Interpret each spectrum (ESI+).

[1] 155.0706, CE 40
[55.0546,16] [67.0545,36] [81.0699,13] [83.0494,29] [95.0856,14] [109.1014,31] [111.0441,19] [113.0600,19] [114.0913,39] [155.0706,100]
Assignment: The ion is C8H11O3+. Possibly formed in the source. (p = 0.99) The spectrum may be mixed. RT 0.8 min.
Peak assignments: 55.0546 C4H7+; 67.0545 C5H7+; 81.0699 C6H9+; 83.0494 C5H7O+; 111.0441 C6H7O2+; 113.0600 C6H9O2+; 155.0706 precursor

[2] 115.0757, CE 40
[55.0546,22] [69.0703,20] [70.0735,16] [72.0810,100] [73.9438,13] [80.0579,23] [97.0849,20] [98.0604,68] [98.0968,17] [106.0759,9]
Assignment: Ion C6H11O2+, likely [M+H]+ of C6H10O2; structure open. The spectrum may be mixed. RT 0.9 min.

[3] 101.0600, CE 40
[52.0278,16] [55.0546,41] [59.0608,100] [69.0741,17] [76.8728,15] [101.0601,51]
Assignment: The ion is C5H9O2+. RT 0.9 min.

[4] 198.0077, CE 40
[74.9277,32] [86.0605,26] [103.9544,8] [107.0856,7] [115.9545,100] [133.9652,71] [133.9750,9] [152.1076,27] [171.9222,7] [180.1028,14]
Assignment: Likely inorganic or metal-containing ion. (p = 0.80). RT 0.9 min.

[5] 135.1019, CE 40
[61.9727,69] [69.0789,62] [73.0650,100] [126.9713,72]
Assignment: Ion C6H15O3+, likely [M+H]+ of C6H14O3; structure open. Much of the strong signal is not assigned to this ion. RT 0.9 min.

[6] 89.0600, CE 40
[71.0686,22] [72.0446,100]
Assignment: Tentative composition C4H9O2+. RT 0.8 min.

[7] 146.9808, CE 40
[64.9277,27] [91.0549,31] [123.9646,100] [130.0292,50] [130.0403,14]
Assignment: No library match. No formula scored well. RT 0.9 min.

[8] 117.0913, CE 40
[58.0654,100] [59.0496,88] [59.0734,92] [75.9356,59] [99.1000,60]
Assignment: Tentative composition C6H13O2+. Much of the strong signal is not assigned to this ion. The spectrum may be mixed. RT 0.9 min.

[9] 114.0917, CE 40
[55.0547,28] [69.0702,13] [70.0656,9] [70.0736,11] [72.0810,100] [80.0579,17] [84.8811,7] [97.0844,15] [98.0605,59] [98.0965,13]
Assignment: Ion C6H12NO+, likely [M+H]+ of C6H11NO; structure open. (p = 0.70). RT 0.8 min.
Peak assignments: 55.0547 C4H7+; 69.0702 C5H9+; 70.0656 C4H8N+; 72.0810 C4H10N+; 98.0605 C5H8NO+

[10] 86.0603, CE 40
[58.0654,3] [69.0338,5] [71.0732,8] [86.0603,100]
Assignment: The ion is C4H8NO+. Possibly formed in the source. (p = 1.00). RT 0.8 min.
Peak assignments: 58.0654 C3H8N+; 69.0338 C4H5O+; 86.0603 precursor

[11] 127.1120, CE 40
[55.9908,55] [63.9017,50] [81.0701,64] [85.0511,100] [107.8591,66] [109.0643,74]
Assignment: Tentative composition C8H15O+. The spectrum may be mixed. RT 0.9 min.

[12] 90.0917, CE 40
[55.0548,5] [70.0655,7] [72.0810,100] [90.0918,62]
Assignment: Tentatively Dimethylethanolamine, CN(C)CCO or a related isomer (C4H11NO, [M+H]+). Class: Organonitrogen compounds. (p = 0.52). RT 0.8 min.
Peak assignments: 55.0548 C4H7+; 72.0810 C4H10N+; 90.0918 precursor
Ranked candidates for C4H11NO [M+H]+: 0.45 Dimethylethanolamine, CN(C)CCO; 0.55 other

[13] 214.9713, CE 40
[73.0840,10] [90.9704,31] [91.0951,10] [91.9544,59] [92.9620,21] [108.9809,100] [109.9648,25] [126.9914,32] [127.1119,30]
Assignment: Likely inorganic or metal-containing ion. (p = 0.80). RT 0.9 min.

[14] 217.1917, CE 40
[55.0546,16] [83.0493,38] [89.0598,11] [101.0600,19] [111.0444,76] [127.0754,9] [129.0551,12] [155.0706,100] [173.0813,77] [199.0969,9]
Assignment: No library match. No formula scored well. Fragments with one fitting formula: 101.0600 C5H9O2+, 89.0598 C4H9O2+, 55.0546 C4H7+. The spectrum may be mixed. RT 0.9 min.

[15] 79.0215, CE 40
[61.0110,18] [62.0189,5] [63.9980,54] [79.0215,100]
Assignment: Likely Dimethyl sulfoxide, C[S+](C)[O-] or a close isomer (C2H6OS, [M+H]+). (p = 0.87). RT 0.8 min.
Peak assignments: 61.0110 C2H5S+; 79.0215 precursor
Ranked candidates for C2H6OS [M+H]+: 0.45 Dimethyl sulfoxide, C[S+](C)[O-]; 0.55 other

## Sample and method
Instrument: Thermo Q Exactive HF-X Orbitrap
Study design: Mice were infected intraperitoneally with Escherichia coli and serum was collected 48 hours later to study changes in microbial metabolites. Infected mice are compared with uninfected controls by non-targeted metabolomics.
Sample metadata: method: positive ion data-dependent MS/MS; run type: pooled QC; material: Blood (serum); chromatography: HILIC; SeQuant ZIC- pHILIC (150 x 2.1mm,5um)
Data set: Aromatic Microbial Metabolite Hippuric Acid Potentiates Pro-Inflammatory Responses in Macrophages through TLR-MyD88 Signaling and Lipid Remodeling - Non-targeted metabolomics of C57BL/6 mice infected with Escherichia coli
